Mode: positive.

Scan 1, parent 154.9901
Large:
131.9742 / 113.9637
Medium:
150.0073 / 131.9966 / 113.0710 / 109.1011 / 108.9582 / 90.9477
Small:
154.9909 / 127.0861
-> Likely inorganic or metal-containing ion. RT = 2.5 min

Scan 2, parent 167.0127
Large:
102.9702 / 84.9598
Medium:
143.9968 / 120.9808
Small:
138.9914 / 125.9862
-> Likely inorganic or metal-containing ion. RT = 2.6 min

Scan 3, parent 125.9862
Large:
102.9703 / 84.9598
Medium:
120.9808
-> Likely calcium adduct ion: CaC3H4NO2+. RT = 2.6 min

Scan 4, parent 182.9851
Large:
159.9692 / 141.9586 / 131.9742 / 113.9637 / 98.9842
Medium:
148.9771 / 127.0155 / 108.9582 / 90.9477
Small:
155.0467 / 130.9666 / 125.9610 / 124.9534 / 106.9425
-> Likely inorganic or metal-containing ion. RT = 2.6 min

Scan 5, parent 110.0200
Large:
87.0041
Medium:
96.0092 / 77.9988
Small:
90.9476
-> Likely magnesium adduct ion: MgC2H4N3O+. RT = 2.6 min

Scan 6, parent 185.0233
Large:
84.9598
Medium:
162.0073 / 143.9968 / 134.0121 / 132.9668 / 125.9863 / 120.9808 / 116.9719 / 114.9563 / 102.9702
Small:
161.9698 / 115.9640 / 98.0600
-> Likely calcium adduct ion: CaC5H9N2O3+. RT = 2.6 min

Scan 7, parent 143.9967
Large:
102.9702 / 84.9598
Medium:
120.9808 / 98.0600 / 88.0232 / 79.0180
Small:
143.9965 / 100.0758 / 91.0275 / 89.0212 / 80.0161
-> Likely calcium adduct ion: CaC3H6NO3+. RT = 2.6 min

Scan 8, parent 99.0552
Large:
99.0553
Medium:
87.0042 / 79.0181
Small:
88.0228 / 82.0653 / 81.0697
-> Composition C4H7N2O+; not identified further. This scan alone may not settle the call. RT = 2.6 min

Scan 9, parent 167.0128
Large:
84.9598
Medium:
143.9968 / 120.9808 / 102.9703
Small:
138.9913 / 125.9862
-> Likely inorganic or metal-containing ion. RT = 2.6 min

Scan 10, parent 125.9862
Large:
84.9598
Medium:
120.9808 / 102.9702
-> Likely calcium adduct ion: CaC3H4NO2+. RT = 2.7 min

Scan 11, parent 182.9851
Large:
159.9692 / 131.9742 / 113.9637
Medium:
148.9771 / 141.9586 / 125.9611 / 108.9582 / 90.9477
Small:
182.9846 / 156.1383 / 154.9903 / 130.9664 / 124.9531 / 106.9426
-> Likely inorganic or metal-containing ion. RT = 2.7 min

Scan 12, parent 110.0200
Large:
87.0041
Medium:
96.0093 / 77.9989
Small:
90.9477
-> Likely magnesium adduct ion: MgC2H4N3O+. RT = 2.7 min

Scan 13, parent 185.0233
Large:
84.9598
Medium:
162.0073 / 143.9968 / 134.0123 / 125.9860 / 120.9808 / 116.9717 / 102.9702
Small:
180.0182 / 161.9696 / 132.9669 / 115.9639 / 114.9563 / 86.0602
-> Likely calcium adduct ion: CaC5H9N2O3+. RT = 2.7 min

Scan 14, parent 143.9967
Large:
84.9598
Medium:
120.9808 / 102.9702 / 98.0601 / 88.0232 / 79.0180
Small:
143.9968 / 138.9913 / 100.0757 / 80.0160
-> Likely calcium adduct ion: CaC3H6NO3+. RT = 2.7 min

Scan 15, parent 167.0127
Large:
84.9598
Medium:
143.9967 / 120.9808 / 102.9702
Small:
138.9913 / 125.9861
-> Likely inorganic or metal-containing ion. RT = 2.8 min

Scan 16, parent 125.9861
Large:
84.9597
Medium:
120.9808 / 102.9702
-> Likely calcium adduct ion: CaC3H4NO2+. RT = 2.8 min

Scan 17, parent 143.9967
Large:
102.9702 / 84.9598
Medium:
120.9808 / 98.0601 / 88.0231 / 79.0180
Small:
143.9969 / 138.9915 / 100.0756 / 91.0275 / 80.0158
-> Likely calcium adduct ion: CaC3H6NO3+. RT = 2.8 min

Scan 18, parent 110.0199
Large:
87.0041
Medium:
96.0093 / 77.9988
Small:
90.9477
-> Likely magnesium adduct ion: MgC2H4N3O+. RT = 2.8 min

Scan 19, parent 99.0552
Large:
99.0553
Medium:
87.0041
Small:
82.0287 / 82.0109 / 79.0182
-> Composition C4H7N2O+; not identified further. This scan alone may not settle the call. RT = 2.8 min

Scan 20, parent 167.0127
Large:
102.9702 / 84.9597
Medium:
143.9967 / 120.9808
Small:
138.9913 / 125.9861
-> Likely inorganic or metal-containing ion. RT = 2.8 min

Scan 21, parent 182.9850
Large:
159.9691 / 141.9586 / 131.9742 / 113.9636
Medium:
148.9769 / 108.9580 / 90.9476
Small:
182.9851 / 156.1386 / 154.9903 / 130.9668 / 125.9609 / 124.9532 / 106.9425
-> Likely inorganic or metal-containing ion. RT = 2.9 min

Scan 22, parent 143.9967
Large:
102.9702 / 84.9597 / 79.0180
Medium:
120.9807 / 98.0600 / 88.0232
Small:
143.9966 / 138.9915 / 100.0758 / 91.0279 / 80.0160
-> Likely calcium adduct ion: CaC3H6NO3+. RT = 2.9 min

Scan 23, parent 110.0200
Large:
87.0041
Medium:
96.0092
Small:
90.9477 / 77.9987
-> Likely magnesium adduct ion: MgC2H4N3O+. RT = 2.9 min

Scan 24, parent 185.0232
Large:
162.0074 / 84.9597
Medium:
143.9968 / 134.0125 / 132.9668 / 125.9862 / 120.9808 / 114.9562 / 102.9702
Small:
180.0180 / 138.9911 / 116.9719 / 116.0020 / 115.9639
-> Likely calcium adduct ion: CaC5H9N2O3+. RT = 2.9 min

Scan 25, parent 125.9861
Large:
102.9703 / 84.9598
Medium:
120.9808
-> Likely calcium adduct ion: CaC3H4NO2+. RT = 2.9 min

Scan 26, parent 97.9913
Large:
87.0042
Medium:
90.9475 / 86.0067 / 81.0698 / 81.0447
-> Not annotated. RT = 3.0 min

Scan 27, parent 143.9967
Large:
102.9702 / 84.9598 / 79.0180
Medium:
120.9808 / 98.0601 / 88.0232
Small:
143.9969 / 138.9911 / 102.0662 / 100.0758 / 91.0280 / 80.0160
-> Likely calcium adduct ion: CaC3H6NO3+. RT = 3.0 min

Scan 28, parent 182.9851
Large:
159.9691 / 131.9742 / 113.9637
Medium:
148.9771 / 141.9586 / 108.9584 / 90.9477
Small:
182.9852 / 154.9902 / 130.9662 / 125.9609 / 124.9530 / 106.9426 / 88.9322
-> Likely iron adduct ion: FeC5H7N2O2+. RT = 3.0 min

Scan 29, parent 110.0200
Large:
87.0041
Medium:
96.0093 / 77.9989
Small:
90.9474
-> Likely magnesium adduct ion: MgC2H4N3O+. RT = 3.0 min

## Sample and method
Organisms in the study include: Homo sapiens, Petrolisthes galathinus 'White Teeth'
Instrument: Q Exactive
Preparation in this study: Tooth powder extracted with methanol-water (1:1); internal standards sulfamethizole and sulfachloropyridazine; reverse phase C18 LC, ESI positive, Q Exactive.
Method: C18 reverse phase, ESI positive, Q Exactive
Extract: methanol-water (1:1)
Project: phase2 1000 teeth
Tags: Teeth, Stains
Repository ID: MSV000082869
